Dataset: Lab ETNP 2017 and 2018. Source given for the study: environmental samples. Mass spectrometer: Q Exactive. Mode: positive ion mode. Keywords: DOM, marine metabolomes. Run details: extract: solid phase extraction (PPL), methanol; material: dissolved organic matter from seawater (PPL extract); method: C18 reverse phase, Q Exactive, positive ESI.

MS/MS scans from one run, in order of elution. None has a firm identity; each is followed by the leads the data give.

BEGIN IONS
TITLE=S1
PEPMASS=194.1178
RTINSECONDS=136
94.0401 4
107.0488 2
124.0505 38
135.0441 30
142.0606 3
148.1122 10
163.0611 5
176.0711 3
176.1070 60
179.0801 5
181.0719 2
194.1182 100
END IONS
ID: Ion formula C11H16NO2+; adduct and structure open. A better scan would help confirm this.
Peak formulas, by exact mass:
107.0488 C7H7O+ loss of C4H9NO
135.0441 C8H7O2+ loss of C3H9N
148.1122 C10H14N+ loss of CH2O2
176.1070 C11H14NO+ loss of H2O
194.1182 C11H16NO2+ (precursor)

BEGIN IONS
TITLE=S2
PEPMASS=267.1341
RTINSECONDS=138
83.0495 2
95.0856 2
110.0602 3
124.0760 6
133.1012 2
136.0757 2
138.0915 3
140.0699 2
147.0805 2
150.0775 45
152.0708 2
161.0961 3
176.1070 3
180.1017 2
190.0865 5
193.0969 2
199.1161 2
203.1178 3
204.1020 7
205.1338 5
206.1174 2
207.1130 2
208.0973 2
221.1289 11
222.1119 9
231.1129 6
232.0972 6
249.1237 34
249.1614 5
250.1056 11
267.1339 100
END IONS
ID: Ion formula C13H19N2O4+; adduct and structure open.
Peak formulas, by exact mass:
83.0495 C5H7O+ loss of C8H12N2O3
95.0856 C7H11+ loss of C6H8N2O4
110.0602 C6H8NO+ loss of C7H11NO3
124.0760 C7H10NO+ loss of C6H9NO3
136.0757 C8H10NO+ loss of C5H9NO3
138.0915 C8H12NO+ loss of C5H7NO3
140.0699 C7H10NO2+ loss of C6H9NO2
147.0805 C10H11O+ loss of C3H8N2O3
152.0708 C8H10NO2+ loss of C5H9NO2
161.0961 C11H13O+ loss of C2H6N2O3
176.1070 C11H14NO+ loss of C2H5NO3
180.1017 C10H14NO2+ loss of C3H5NO2
190.0865 C11H12NO2+ loss of C2H7NO2
193.0969 C10H13N2O2+ loss of C3H6O2
203.1178 C12H15N2O+ loss of CH2O2 + H2O
204.1020 C12H14NO2+ loss of CH5NO2
205.1338 C12H17N2O+ loss of CH2O3
206.1174 C12H16NO2+ loss of CH3NO2
207.1130 C11H15N2O2+ loss of C2H4O2
208.0973 C11H14NO3+ loss of C2H5NO
221.1289 C12H17N2O2+ loss of CH2O2
222.1119 C12H16NO3+ loss of CH3NO
231.1129 C13H15N2O2+ loss of 2 H2O
232.0972 C13H14NO3+ loss of H2O + NH3
249.1237 C13H17N2O3+ loss of H2O
267.1339 C13H19N2O4+ (precursor)

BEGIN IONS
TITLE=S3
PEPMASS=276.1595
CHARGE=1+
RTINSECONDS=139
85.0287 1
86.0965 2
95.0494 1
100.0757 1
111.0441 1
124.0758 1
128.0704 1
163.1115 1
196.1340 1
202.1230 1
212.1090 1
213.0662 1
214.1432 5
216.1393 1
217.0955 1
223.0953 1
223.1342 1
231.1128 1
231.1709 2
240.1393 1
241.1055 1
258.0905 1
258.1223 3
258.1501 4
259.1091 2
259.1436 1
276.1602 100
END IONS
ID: Ion formula C16H22NO3+; adduct and structure open.

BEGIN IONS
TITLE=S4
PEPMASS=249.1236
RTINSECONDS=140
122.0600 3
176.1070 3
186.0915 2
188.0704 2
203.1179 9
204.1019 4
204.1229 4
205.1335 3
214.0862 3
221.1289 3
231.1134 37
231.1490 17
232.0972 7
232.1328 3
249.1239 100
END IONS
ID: Ion formula probably C13H17N2O3+.
Peak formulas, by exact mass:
122.0600 C7H8NO+ loss of C6H9NO2
176.1070 C11H14NO+ loss of C2H3NO2
186.0915 C12H12NO+ loss of CH5NO2
188.0704 C11H10NO2+ loss of C2H7NO
203.1179 C12H15N2O+ loss of CH2O2
204.1019 C12H14NO2+ loss of CH3NO
205.1335 C12H17N2O+ loss of CO2
214.0862 C13H12NO2+ loss of H2O + NH3
221.1289 C12H17N2O2+ loss of CO
231.1134 C13H15N2O2+ loss of H2O
232.0972 C13H14NO3+ loss of NH3
249.1239 C13H17N2O3+ (precursor)

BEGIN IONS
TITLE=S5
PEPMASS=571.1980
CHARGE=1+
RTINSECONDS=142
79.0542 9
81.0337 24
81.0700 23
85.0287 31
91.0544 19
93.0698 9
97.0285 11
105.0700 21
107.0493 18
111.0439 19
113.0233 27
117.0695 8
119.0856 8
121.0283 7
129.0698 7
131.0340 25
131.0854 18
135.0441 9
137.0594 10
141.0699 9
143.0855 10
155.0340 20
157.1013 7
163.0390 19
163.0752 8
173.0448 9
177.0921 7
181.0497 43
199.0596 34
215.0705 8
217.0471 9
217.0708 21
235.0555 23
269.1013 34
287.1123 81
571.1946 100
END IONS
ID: Tentative formulas, best first: C21H35N2O16+ 0.86. If C21H35N2O16+: fragments: 287.1123 C13H19O7+, 269.1013 C13H17O6+, 235.0555 C7H11N2O7+, 217.0708 C9H13O6+, 215.0705 C13H11O3+, 199.0596 C9H11O5+, 181.0497 C9H9O4+, 173.0448 C7H9O5+, 163.0752 C10H11O2+, 163.0390 C9H7O3+, 157.1013 C12H13+, 155.0340 C7H7O4+, 143.0855 C11H11+, 141.0699 C11H9+, 137.0594 C8H9O2+, 135.0441 C8H7O2+, 131.0854 C10H11+, 131.0340 C5H7O4+, 129.0698 C10H9+, 121.0283 C7H5O2+, 119.0856 C9H11+, 117.0695 C9H9+, 113.0233 C5H5O3+, 111.0439 C6H7O2+, 107.0493 C7H7O+, 105.0700 C8H9+, 97.0285 C5H5O2+, 93.0698 C7H9+, 91.0544 C7H7+, 85.0287 C4H5O2+, 81.0700 C6H9+, 81.0337 C5H5O+, 79.0542 C6H7+.

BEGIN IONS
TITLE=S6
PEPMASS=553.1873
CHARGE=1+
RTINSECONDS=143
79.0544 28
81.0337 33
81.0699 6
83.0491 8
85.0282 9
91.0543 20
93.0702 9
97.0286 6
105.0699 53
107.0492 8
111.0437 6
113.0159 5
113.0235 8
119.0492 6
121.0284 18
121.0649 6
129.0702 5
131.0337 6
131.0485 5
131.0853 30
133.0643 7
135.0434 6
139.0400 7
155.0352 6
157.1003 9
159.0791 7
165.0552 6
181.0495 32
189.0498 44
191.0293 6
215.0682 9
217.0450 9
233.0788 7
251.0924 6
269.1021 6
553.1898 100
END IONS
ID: Low-mass fragments fit 133.0643 C9H9O+, 131.0853 C10H11+, 131.0337 C5H7O4+, 129.0702 C10H9+, 121.0649 C8H9O+, 113.0235 C5H5O3+, 111.0437 C6H7O2+, 107.0492 C7H7O+, 105.0699 C8H9+, 97.0286 C5H5O2+, 93.0702 C7H9+, 91.0543 C7H7+, 85.0282 C4H5O2+, 83.0491 C5H7O+, 81.0699 C6H9+, 81.0337 C5H5O+, 79.0544 C6H7+. Often a marker: 91.0543 (benzyl or tropylium); isomers are possible.

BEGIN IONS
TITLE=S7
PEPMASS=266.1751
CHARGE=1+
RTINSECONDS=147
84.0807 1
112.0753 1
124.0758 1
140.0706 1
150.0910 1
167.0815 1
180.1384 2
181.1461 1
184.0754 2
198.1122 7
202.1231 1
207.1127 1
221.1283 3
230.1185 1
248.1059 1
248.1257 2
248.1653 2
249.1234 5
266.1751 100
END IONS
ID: Ion formula probably C15H24NO3+.

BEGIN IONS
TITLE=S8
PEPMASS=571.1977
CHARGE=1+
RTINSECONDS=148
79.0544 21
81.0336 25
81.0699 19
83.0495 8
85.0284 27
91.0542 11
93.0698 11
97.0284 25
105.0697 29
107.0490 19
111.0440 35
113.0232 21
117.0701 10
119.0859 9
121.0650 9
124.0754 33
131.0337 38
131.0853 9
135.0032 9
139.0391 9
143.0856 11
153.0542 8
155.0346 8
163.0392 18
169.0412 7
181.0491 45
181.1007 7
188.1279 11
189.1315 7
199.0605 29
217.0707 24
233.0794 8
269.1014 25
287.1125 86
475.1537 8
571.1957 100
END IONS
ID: Tentative formulas, best first: C21H35N2O16+ 0.80; C33H31O9+ 0.10. If C21H35N2O16+: fragment formulas: 287.1125 C13H19O7+, 269.1014 C13H17O6+, 217.0707 C9H13O6+, 199.0605 C9H11O5+, 188.1279 C9H18NO3+, 181.1007 C14H13+, 181.0491 C9H9O4+, 163.0392 C9H7O3+, 155.0346 C7H7O4+, 153.0542 C8H9O3+, 143.0856 C11H11+, 139.0391 C7H7O3+, 135.0032 C2H3N2O5+, 131.0853 C10H11+, 131.0337 C5H7O4+, 124.0754 C7H10NO+, 121.0650 C8H9O+, 119.0859 C9H11+, 117.0701 C9H9+, 113.0232 C5H5O3+, 111.0440 C6H7O2+, 107.0490 C7H7O+, 105.0697 C8H9+, 97.0284 C5H5O2+, 93.0698 C7H9+, 91.0542 C7H7+, 85.0284 C4H5O2+, 83.0495 C5H7O+, 81.0699 C6H9+, 81.0336 C5H5O+, 79.0544 C6H7+.

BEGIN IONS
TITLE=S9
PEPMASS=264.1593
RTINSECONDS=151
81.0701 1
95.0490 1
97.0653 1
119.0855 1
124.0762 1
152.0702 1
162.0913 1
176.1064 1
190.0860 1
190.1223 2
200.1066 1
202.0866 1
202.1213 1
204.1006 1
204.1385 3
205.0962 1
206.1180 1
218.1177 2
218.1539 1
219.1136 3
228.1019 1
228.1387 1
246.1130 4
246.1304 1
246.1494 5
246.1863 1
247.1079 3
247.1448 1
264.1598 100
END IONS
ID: Likely formula C15H21NO3 ([M+H]+, ion C15H22NO3+).
Peak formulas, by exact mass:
81.0701 C6H9+ loss of C9H13NO3
95.0490 C6H7O+ loss of C9H15NO2
97.0653 C6H9O+ loss of C9H13NO2
119.0855 C9H11+ loss of C6H11NO3
124.0762 C7H10NO+ loss of C8H12O2
152.0702 C8H10NO2+ loss of C7H12O
162.0913 C10H12NO+ loss of C5H10O2
176.1064 C11H14NO+ loss of C4H8O2
190.0860 C11H12NO2+ loss of C4H10O
190.1223 C12H16NO+ loss of C3H6O2
200.1066 C13H14NO+ loss of C2H8O2
202.0866 C12H12NO2+ loss of C3H10O
204.1385 C13H18NO+ loss of C2H4O2
206.1180 C12H16NO2+ loss of C3H6O
218.1177 C13H16NO2+ loss of C2H6O
218.1539 C14H20NO+ loss of CH2O2
228.1387 C15H18NO+ loss of 2 H2O
246.1494 C15H20NO2+ loss of H2O
264.1598 C15H22NO3+ (precursor)

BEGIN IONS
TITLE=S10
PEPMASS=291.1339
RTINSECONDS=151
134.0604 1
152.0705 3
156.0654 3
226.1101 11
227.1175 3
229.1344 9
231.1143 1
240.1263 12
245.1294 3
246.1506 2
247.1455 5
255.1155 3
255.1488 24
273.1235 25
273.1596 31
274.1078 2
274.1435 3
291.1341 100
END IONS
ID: Ion formula probably C15H19N2O4+.

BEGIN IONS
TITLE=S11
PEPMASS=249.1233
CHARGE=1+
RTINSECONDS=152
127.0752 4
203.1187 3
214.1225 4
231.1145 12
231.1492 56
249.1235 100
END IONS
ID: Ion formula C13H17N2O3+; adduct and structure open.

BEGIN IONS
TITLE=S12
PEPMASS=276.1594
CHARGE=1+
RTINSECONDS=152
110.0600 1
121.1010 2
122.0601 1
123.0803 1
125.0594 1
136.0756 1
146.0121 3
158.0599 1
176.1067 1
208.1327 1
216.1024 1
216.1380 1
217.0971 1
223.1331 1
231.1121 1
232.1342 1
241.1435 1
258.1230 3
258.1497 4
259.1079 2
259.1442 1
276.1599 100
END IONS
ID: Ion formula probably C16H22NO3+.
Peak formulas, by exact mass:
110.0600 C6H8NO+ loss of C10H14O2
122.0601 C7H8NO+ loss of C9H14O2
123.0803 C8H11O+ loss of C8H11NO2
125.0594 C7H9O2+ loss of C9H13NO
136.0756 C8H10NO+ loss of C8H12O2
158.0599 C10H8NO+ loss of C6H14O2
176.1067 C11H14NO+ loss of C5H8O2
208.1327 C12H18NO2+ loss of C4H4O
216.1024 C13H14NO2+ loss of C3H8O
216.1380 C14H18NO+ loss of C2H4O2
223.1331 C13H19O3+ loss of C3H3N
232.1342 C14H18NO2+ loss of C2H4O
258.1497 C16H20NO2+ loss of H2O
276.1599 C16H22NO3+ (precursor)

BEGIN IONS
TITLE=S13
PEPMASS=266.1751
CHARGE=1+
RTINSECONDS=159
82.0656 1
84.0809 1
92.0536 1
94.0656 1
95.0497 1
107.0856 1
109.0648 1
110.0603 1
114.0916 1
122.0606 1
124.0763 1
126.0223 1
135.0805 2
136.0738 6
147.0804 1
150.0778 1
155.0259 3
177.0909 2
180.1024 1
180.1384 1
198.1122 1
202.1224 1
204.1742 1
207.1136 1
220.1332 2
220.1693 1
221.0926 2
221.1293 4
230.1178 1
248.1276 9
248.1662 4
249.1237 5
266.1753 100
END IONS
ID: Likely formula C15H23NO3 ([M+H]+, ion C15H24NO3+).

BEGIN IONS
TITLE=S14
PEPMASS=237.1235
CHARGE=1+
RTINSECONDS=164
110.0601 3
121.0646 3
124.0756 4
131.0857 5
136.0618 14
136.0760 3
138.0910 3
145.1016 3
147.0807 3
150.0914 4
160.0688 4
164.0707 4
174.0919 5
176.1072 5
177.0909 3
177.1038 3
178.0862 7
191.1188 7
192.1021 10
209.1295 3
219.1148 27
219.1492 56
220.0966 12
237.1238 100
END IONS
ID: Ion formula C12H17N2O3+; adduct and structure open.

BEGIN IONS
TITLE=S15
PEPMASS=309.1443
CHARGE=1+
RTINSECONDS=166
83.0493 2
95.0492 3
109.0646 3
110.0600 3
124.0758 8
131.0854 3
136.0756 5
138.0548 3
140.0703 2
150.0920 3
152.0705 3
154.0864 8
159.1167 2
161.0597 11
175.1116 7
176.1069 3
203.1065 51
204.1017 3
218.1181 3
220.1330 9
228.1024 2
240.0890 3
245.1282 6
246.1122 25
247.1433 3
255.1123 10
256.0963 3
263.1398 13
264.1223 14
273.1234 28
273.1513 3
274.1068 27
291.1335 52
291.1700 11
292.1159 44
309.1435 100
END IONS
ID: Likely formula C15H20N2O5 ([M+H]+, ion C15H21N2O5+).
Peak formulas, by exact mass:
83.0493 C5H7O+
95.0492 C6H7O+
109.0646 C7H9O+
110.0600 C6H8NO+ loss of C9H13NO4
124.0758 C7H10NO+ loss of C8H11NO4
131.0854 C10H11+ loss of C5H10N2O5
136.0756 C8H10NO+ loss of C7H11NO4
138.0548 C7H8NO2+ loss of C8H13NO3
140.0703 C7H10NO2+ loss of C8H11NO3
150.0920 C9H12NO+ loss of C6H9NO4
152.0705 C8H10NO2+ loss of C7H11NO3
154.0864 C8H12NO2+ loss of C7H9NO3
159.1167 C12H15+ loss of C3H6N2O5
161.0597 C10H9O2+ loss of C5H12N2O3
175.1116 C12H15O+ loss of C3H6N2O4
176.1069 C11H14NO+ loss of C4H7NO4
203.1065 C13H15O2+ loss of C2H6N2O3
204.1017 C12H14NO2+ loss of C3H7NO3
218.1181 C13H16NO2+ loss of C2H5NO3
220.1330 C13H18NO2+ loss of C2H3NO3
228.1024 C14H14NO2+ loss of CH7NO3
245.1282 C14H17N2O2+ loss of CH2O2 + H2O
246.1122 C14H16NO3+ loss of CH5NO2
247.1433 C14H19N2O2+ loss of CH2O3
255.1123 C15H15N2O2+ loss of 3 H2O
256.0963 C15H14NO3+ loss of 2 H2O + NH3
263.1398 C14H19N2O3+ loss of CH2O2
264.1223 C14H18NO4+ loss of CH3NO
273.1234 C15H17N2O3+ loss of 2 H2O
274.1068 C15H16NO4+ loss of H2O + NH3
291.1335 C15H19N2O4+ loss of H2O
309.1435 C15H21N2O5+ (precursor)

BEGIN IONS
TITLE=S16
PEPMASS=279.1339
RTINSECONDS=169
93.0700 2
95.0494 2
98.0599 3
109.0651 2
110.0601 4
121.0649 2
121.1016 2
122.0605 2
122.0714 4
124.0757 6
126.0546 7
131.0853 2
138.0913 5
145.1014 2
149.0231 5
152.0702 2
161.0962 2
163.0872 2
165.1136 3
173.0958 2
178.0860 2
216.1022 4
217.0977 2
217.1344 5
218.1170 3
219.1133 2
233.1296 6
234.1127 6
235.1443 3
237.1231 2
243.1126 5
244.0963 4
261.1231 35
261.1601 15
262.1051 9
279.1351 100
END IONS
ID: Ion formula probably C14H19N2O4+.
Peak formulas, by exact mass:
93.0700 C7H9+ loss of C7H10N2O4
95.0494 C6H7O+ loss of C8H12N2O3
98.0599 C5H8NO+ loss of C9H11NO3
109.0651 C7H9O+ loss of C7H10N2O3
110.0601 C6H8NO+ loss of C8H11NO3
121.0649 C8H9O+ loss of C6H10N2O3
122.0605 C7H8NO+ loss of C7H11NO3
124.0757 C7H10NO+ loss of C7H9NO3
126.0546 C6H8NO2+ loss of C8H11NO2
131.0853 C10H11+ loss of C4H8N2O4
138.0913 C8H12NO+ loss of C6H7NO3
149.0231 C8H5O3+ loss of C6H14N2O
152.0702 C8H10NO2+ loss of C6H9NO2
161.0962 C11H13O+ loss of C3H6N2O3
163.0872 C9H11N2O+ loss of C5H8O3
173.0958 C12H13O+ loss of C2H6N2O3
178.0860 C10H12NO2+ loss of C4H7NO2
216.1022 C13H14NO2+ loss of CH5NO2
217.0977 C12H13N2O2+ loss of C2H6O2
217.1344 C13H17N2O+ loss of CH2O3
218.1170 C13H16NO2+ loss of CH3NO2
219.1133 C12H15N2O2+ loss of C2H4O2
234.1127 C13H16NO3+ loss of CH3NO
235.1443 C13H19N2O2+ loss of CO2
237.1231 C12H17N2O3+ loss of C2H2O
243.1126 C14H15N2O2+ loss of 2 H2O
244.0963 C14H14NO3+ loss of H2O + NH3
261.1231 C14H17N2O3+ loss of H2O
279.1351 C14H19N2O4+ (precursor)
